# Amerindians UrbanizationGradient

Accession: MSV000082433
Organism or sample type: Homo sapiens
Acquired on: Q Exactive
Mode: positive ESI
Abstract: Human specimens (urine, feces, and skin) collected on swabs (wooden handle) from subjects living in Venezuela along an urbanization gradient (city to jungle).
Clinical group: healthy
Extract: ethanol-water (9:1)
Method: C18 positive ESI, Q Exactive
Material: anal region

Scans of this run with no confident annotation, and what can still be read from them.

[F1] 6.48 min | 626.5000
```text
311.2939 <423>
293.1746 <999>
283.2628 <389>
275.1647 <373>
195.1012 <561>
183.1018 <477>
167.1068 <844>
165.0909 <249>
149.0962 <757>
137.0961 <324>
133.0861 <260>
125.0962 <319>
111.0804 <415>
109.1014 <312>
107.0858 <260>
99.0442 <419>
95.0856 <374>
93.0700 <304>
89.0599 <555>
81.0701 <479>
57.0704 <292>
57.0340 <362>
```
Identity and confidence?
Best ion formula, uncertain: C36H68NO7+.
Assigned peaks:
m/z 311.2939 C20H39O2+
m/z 293.1746 C17H25O4+
m/z 283.2628 C18H35O2+
m/z 275.1647 C17H23O3+
m/z 195.1012 C11H15O3+
m/z 183.1018 C10H15O3+
m/z 167.1068 C10H15O2+
m/z 165.0909 C10H13O2+
m/z 149.0962 C10H13O+
m/z 137.0961 C9H13O+
m/z 111.0804 C7H11O+
m/z 109.1014 C8H13+
m/z 107.0858 C8H11+
m/z 99.0442 C5H7O2+
m/z 95.0856 C7H11+
m/z 93.0700 C7H9+
m/z 81.0701 C6H9+
m/z 57.0704 C4H9+
m/z 57.0340 C3H5O+

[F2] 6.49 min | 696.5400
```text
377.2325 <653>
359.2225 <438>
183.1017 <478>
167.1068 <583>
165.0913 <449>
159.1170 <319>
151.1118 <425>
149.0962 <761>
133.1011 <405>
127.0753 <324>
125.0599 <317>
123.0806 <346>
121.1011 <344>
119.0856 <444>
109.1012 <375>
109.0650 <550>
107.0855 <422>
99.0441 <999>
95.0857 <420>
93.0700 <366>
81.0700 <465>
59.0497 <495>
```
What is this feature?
Best ion formula, uncertain: C40H74NO8+. A better scan would help confirm this.
Assigned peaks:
m/z 377.2325 C22H33O5+
m/z 359.2225 C22H31O4+
m/z 183.1017 C10H15O3+
m/z 167.1068 C10H15O2+
m/z 165.0913 C10H13O2+
m/z 159.1170 C12H15+
m/z 151.1118 C10H15O+
m/z 149.0962 C10H13O+
m/z 127.0753 C7H11O2+
m/z 125.0599 C7H9O2+
m/z 119.0856 C9H11+
m/z 109.1012 C8H13+
m/z 109.0650 C7H9O+
m/z 107.0855 C8H11+
m/z 99.0441 C5H7O2+
m/z 95.0857 C7H11+
m/z 93.0700 C7H9+
m/z 81.0700 C6H9+
m/z 59.0497 C3H7O+

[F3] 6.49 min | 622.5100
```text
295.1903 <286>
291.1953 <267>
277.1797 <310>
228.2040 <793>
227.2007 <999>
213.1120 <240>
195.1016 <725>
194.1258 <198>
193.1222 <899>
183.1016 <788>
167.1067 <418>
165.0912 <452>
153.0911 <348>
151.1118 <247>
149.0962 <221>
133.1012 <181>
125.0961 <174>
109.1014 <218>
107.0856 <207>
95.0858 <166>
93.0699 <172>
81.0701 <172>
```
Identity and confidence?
By mass alone: 151.1118 C10H15O+, 149.0962 C10H13O+, 109.1014 C8H13+, 107.0856 C8H11+, 95.0858 C7H11+, 93.0699 C7H9+, 81.0701 C6H9+. Formula: undetermined. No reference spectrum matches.

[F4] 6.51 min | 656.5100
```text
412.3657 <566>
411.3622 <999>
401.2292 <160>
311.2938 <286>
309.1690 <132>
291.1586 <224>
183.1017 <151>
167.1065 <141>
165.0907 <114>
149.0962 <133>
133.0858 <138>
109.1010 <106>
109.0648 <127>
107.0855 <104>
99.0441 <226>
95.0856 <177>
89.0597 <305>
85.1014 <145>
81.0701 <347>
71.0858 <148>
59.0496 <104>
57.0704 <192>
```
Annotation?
Ion formula C37H70NO8+; adduct and structure open. Likely class: Fatty Acyls. A better scan would help confirm this.
Assigned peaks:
m/z 311.2938 C20H39O2+
m/z 309.1690 C17H25O5+
m/z 291.1586 C17H23O4+
m/z 183.1017 C10H15O3+
m/z 167.1065 C10H15O2+
m/z 165.0907 C10H13O2+
m/z 149.0962 C10H13O+
m/z 109.1010 C8H13+
m/z 109.0648 C7H9O+
m/z 107.0855 C8H11+
m/z 99.0441 C5H7O2+
m/z 95.0856 C7H11+
m/z 85.1014 C6H13+
m/z 81.0701 C6H9+
m/z 71.0858 C5H11+
m/z 59.0496 C3H7O+
m/z 57.0704 C4H9+

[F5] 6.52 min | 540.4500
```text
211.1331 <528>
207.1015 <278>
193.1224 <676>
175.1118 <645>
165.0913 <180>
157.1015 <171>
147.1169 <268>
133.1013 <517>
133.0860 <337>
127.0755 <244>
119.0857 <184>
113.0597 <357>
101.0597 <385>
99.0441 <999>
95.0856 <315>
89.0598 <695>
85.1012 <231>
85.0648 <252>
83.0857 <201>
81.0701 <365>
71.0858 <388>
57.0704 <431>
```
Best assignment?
Likely formula C28H58O8 ([M+NH4]+, ion C28H62NO8+). Likely class: Organooxygen compounds. A better scan would help confirm this.
Ranked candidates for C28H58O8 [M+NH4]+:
CCCCCCCCCCCCCCOCCOCCOCCOCCOCCOCCOCCO (42%)
not listed (58%)
Assigned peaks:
m/z 211.1331 C12H19O3+
m/z 207.1015 C12H15O3+
m/z 193.1224 C12H17O2+
m/z 175.1118 C12H15O+
m/z 165.0913 C10H13O2+
m/z 157.1015 C12H13+
m/z 147.1169 C11H15+
m/z 127.0755 C7H11O2+
m/z 119.0857 C9H11+
m/z 113.0597 C6H9O2+
m/z 101.0597 C5H9O2+
m/z 99.0441 C5H7O2+
m/z 95.0856 C7H11+
m/z 85.1012 C6H13+
m/z 85.0648 C5H9O+
m/z 83.0857 C6H11+
m/z 81.0701 C6H9+
m/z 71.0858 C5H11+
m/z 57.0704 C4H9+

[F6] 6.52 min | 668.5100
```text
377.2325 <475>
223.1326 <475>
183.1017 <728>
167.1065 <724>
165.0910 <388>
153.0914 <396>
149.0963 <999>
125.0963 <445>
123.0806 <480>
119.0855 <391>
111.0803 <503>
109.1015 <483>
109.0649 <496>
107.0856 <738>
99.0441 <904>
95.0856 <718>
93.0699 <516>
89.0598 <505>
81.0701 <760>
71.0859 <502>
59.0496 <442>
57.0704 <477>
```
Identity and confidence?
Best ion formula, uncertain: C38H70NO8+.
Assigned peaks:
m/z 223.1326 C13H19O3+
m/z 183.1017 C10H15O3+
m/z 167.1065 C10H15O2+
m/z 165.0910 C10H13O2+
m/z 153.0914 C9H13O2+
m/z 149.0963 C10H13O+
m/z 119.0855 C9H11+
m/z 111.0803 C7H11O+
m/z 109.1015 C8H13+
m/z 109.0649 C7H9O+
m/z 107.0856 C8H11+
m/z 99.0441 C5H7O2+
m/z 95.0856 C7H11+
m/z 93.0699 C7H9+
m/z 81.0701 C6H9+
m/z 71.0859 C5H11+
m/z 59.0496 C3H7O+
m/z 57.0704 C4H9+

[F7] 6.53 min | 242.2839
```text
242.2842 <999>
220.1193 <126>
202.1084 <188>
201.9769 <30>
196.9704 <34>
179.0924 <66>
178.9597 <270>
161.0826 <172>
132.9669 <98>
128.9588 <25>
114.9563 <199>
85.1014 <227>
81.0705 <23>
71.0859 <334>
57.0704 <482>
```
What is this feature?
Ion formula C16H36N+; adduct and structure open.

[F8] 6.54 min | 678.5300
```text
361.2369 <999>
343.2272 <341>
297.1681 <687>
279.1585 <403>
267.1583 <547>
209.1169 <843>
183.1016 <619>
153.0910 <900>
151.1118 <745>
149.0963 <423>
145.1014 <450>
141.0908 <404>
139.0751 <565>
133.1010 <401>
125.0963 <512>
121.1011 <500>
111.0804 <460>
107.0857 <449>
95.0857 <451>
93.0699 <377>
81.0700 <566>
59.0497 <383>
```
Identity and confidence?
Best ion formula, uncertain: C40H72NO7+.
Assigned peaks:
m/z 361.2369 C22H33O4+
m/z 343.2272 C22H31O3+
m/z 279.1585 C16H23O4+
m/z 267.1583 C15H23O4+
m/z 209.1169 C12H17O3+
m/z 183.1016 C10H15O3+
m/z 153.0910 C9H13O2+
m/z 151.1118 C10H15O+
m/z 149.0963 C10H13O+
m/z 145.1014 C11H13+
m/z 141.0908 C8H13O2+
m/z 139.0751 C8H11O2+
m/z 111.0804 C7H11O+
m/z 107.0857 C8H11+
m/z 95.0857 C7H11+
m/z 93.0699 C7H9+
m/z 81.0700 C6H9+
m/z 59.0497 C3H7O+

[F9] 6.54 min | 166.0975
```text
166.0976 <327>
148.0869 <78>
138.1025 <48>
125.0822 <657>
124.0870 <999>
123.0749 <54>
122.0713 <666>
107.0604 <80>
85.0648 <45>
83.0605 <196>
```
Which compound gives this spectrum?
Likely formula C8H11N3O ([M+H]+, ion C8H12N3O+).
Ranked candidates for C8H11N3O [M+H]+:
N-[(2-methylpyrimidin-4-yl)methyl]acetamide, CC(=O)NCc1ccnc(C)n1 (5%)
CC(=O)Cc1cnc(C)nc1N (in silico) (5%)
Cc1ncc(CCC=O)c(N)n1 (in silico) (3%)
not listed (87%)
Assigned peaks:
m/z 166.0976 precursor
m/z 148.0869 C8H10N3+ (H2O lost)
m/z 138.1025 C7H12N3+ (CO lost)
m/z 124.0870 C6H10N3+ (C2H2O lost)
m/z 122.0713 C6H8N3+ (C2H4O lost)
m/z 107.0604 C6H7N2+ (C2H5NO lost)
m/z 83.0605 C4H7N2+ (C4H5NO lost)

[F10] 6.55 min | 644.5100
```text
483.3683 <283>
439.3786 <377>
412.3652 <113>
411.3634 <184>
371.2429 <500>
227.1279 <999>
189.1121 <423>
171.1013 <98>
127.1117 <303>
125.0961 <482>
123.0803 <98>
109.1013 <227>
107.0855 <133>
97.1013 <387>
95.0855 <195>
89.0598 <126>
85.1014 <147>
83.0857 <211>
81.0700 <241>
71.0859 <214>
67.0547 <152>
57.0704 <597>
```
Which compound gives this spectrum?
Likely formula C36H66O8 ([M+NH4]+, ion C36H70NO8+). Likely class: Glycerolipids.
Assigned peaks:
m/z 483.3683 C28H51O6+ (C8H19NO2 lost)
m/z 439.3786 C27H51O4+
m/z 371.2429 C20H35O6+
m/z 227.1279 C12H19O4+
m/z 189.1121 C9H17O4+
m/z 171.1013 C9H15O3+
m/z 127.1117 C8H15O+
m/z 109.1013 C8H13+
m/z 107.0855 C8H11+
m/z 97.1013 C7H13+
m/z 95.0855 C7H11+
m/z 85.1014 C6H13+
m/z 83.0857 C6H11+
m/z 81.0700 C6H9+
m/z 71.0859 C5H11+
m/z 67.0547 C5H7+
m/z 57.0704 C4H9+

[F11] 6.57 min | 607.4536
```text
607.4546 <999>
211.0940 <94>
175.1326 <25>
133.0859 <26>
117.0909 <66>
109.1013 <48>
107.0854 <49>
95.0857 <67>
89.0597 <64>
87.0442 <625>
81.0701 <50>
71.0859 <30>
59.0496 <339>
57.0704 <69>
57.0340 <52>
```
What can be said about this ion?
Best ion formula, uncertain: C34H64NaO7+.
Assigned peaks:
m/z 607.4546 precursor
m/z 211.0940 C9H16NaO4+
m/z 175.1326 C9H19O3+
m/z 117.0909 C6H13O2+
m/z 109.1013 C8H13+
m/z 107.0854 C8H11+
m/z 95.0857 C7H11+
m/z 87.0442 C4H7O2+
m/z 81.0701 C6H9+
m/z 71.0859 C5H11+
m/z 59.0496 C3H7O+
m/z 57.0704 C4H9+
m/z 57.0340 C3H5O+

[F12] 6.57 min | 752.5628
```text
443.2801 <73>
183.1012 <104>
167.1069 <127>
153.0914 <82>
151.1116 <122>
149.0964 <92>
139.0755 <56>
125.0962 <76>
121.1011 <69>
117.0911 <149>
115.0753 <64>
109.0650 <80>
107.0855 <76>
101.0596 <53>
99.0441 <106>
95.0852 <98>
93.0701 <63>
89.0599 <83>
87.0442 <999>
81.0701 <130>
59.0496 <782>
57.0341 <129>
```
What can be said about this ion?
Best ion formula, uncertain: C43H79NO7P+. A better scan would help confirm this.
Assigned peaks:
m/z 183.1012 C10H15O3+
m/z 167.1069 C10H15O2+
m/z 153.0914 C9H13O2+
m/z 151.1116 C10H15O+
m/z 149.0964 C10H13O+
m/z 139.0755 C8H11O2+
m/z 117.0911 C6H13O2+
m/z 115.0753 C6H11O2+
m/z 109.0650 C7H9O+
m/z 107.0855 C8H11+
m/z 101.0596 C5H9O2+
m/z 99.0441 C5H7O2+
m/z 95.0852 C7H11+
m/z 93.0701 C7H9+
m/z 87.0442 C4H7O2+
m/z 81.0701 C6H9+
m/z 59.0496 C3H7O+
m/z 57.0341 C3H5O+

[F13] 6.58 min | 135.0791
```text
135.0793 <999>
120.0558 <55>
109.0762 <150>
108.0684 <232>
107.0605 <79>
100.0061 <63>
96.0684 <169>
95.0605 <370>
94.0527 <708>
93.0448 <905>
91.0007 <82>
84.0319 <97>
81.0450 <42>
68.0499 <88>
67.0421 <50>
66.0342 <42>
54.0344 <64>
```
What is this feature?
Precursor loses HCN to 108.0684. By mass alone: 107.0605 C6H7N2+, 95.0605 C5H7N2+, 93.0448 C5H5N2+, 68.0499 C4H6N+. Formula: undetermined. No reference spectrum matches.

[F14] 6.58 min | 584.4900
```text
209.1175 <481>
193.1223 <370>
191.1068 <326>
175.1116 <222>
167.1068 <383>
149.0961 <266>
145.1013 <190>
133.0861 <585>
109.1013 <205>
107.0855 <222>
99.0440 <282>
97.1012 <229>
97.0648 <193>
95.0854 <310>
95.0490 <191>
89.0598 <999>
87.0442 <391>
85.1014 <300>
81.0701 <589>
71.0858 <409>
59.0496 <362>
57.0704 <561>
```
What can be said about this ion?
Best ion formula, uncertain: C34H66NO6+. Another ion of the same compound would help confirm this.
Assigned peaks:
m/z 209.1175 C12H17O3+
m/z 193.1223 C12H17O2+
m/z 191.1068 C12H15O2+
m/z 175.1116 C12H15O+
m/z 167.1068 C10H15O2+
m/z 149.0961 C10H13O+
m/z 145.1013 C11H13+
m/z 109.1013 C8H13+
m/z 107.0855 C8H11+
m/z 99.0440 C5H7O2+
m/z 97.1012 C7H13+
m/z 97.0648 C6H9O+
m/z 95.0854 C7H11+
m/z 95.0490 C6H7O+
m/z 87.0442 C4H7O2+
m/z 85.1014 C6H13+
m/z 81.0701 C6H9+
m/z 71.0858 C5H11+
m/z 59.0496 C3H7O+
m/z 57.0704 C4H9+

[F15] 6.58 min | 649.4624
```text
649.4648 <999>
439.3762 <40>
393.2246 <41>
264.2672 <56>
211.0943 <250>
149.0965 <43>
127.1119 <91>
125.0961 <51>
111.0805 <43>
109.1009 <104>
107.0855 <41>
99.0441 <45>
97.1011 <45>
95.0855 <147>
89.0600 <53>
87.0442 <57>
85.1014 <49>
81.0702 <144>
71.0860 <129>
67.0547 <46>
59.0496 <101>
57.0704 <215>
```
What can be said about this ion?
Best ion formula, uncertain: C36H66NaO8+.
Assigned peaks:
m/z 649.4648 precursor
m/z 393.2246 C20H34NaO6+
m/z 211.0943 C9H16NaO4+
m/z 149.0965 C10H13O+
m/z 127.1119 C8H15O+
m/z 111.0805 C7H11O+
m/z 109.1009 C8H13+
m/z 107.0855 C8H11+
m/z 99.0441 C5H7O2+
m/z 97.1011 C7H13+
m/z 95.0855 C7H11+
m/z 87.0442 C4H7O2+
m/z 85.1014 C6H13+
m/z 81.0702 C6H9+
m/z 71.0860 C5H11+
m/z 67.0547 C5H7+
m/z 59.0496 C3H7O+
m/z 57.0704 C4H9+

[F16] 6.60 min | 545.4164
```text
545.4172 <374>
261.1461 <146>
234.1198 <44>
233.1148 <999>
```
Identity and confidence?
Best ion formula, uncertain: C32H58NaO5+. A better scan would help confirm this.
Assigned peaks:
m/z 545.4172 precursor
m/z 261.1461 C14H22NaO3+
m/z 233.1148 C12H18NaO3+

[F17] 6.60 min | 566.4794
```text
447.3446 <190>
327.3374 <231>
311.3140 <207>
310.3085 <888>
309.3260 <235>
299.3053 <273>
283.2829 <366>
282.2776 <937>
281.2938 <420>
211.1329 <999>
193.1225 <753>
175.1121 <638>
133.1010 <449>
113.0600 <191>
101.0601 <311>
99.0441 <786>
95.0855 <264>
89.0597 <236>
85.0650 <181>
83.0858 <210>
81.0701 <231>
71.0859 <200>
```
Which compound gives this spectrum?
By mass alone: 113.0600 C6H9O2+, 101.0601 C5H9O2+, 99.0441 C5H7O2+, 95.0855 C7H11+, 89.0597 C4H9O2+, 85.0650 C5H9O+, 83.0858 C6H11+, 81.0701 C6H9+, 71.0859 C5H11+. Often a marker: 89.0597 (polyethylene glycol unit); isomers are possible. Formula: undetermined. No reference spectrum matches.

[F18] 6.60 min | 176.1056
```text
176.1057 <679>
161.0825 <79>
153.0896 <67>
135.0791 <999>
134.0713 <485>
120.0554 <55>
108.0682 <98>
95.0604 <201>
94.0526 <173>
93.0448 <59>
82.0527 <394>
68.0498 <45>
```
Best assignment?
Best ion formula, uncertain: C9H15NNaO+. Another ion of the same compound would help confirm this.

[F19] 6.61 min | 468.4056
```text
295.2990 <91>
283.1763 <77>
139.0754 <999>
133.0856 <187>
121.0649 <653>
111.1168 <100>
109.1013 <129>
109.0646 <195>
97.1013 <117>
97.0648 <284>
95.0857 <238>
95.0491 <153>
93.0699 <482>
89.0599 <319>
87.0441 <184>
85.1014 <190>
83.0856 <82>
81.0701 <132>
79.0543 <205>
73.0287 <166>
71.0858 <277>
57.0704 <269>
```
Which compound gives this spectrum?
By mass alone: 121.0649 C8H9O+, 111.1168 C8H15+, 109.1013 C8H13+, 97.1013 C7H13+, 97.0648 C6H9O+, 95.0857 C7H11+, 95.0491 C6H7O+, 93.0699 C7H9+, 89.0599 C4H9O2+, 87.0441 C4H7O2+, 85.1014 C6H13+, 83.0856 C6H11+, 81.0701 C6H9+, 79.0543 C6H7+, 73.0287 C3H5O2+, 71.0858 C5H11+, 57.0704 C4H9+. Often a marker: 89.0599 (polyethylene glycol unit); isomers are possible. Formula: undetermined. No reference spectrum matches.

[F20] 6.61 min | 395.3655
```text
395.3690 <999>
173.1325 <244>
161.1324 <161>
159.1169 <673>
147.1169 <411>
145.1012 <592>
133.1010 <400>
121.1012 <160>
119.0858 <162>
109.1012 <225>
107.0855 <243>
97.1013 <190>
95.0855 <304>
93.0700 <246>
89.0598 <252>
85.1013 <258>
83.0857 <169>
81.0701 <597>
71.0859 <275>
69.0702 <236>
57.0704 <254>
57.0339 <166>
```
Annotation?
Likely formula C29H50O2 ([M+H-2H2O]+, ion C29H47+). Likely class: Steroids and steroid derivatives.
Assigned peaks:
m/z 395.3690 precursor
m/z 173.1325 C13H17+
m/z 161.1324 C12H17+
m/z 159.1169 C12H15+
m/z 147.1169 C11H15+
m/z 145.1012 C11H13+
m/z 119.0858 C9H11+
m/z 109.1012 C8H13+
m/z 107.0855 C8H11+
m/z 97.1013 C7H13+
m/z 95.0855 C7H11+
m/z 93.0700 C7H9+
m/z 85.1013 C6H13+
m/z 83.0857 C6H11+
m/z 81.0701 C6H9+
m/z 71.0859 C5H11+
m/z 69.0702 C5H9+
m/z 57.0704 C4H9+

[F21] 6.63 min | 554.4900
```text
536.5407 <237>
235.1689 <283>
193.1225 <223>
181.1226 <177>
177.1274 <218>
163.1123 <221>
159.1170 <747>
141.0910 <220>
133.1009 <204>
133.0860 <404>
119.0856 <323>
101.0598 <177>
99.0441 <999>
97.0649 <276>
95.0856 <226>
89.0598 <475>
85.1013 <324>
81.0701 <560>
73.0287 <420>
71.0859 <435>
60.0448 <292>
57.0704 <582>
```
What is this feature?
By mass alone: 163.1123 C11H15O+, 159.1170 C12H15+, 119.0856 C9H11+, 101.0598 C5H9O2+, 99.0441 C5H7O2+, 97.0649 C6H9O+, 95.0856 C7H11+, 89.0598 C4H9O2+, 85.1013 C6H13+, 81.0701 C6H9+, 73.0287 C3H5O2+, 71.0859 C5H11+, 60.0448 C2H6NO+, 57.0704 C4H9+. Often a marker: 89.0598 (polyethylene glycol unit); isomers are possible. Formula: undetermined. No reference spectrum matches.

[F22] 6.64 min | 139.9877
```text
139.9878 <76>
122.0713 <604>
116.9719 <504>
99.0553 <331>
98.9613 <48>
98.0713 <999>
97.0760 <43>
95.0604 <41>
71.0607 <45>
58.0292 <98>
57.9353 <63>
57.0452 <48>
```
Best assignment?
Likely inorganic or metal-containing ion. A better scan would help confirm this.
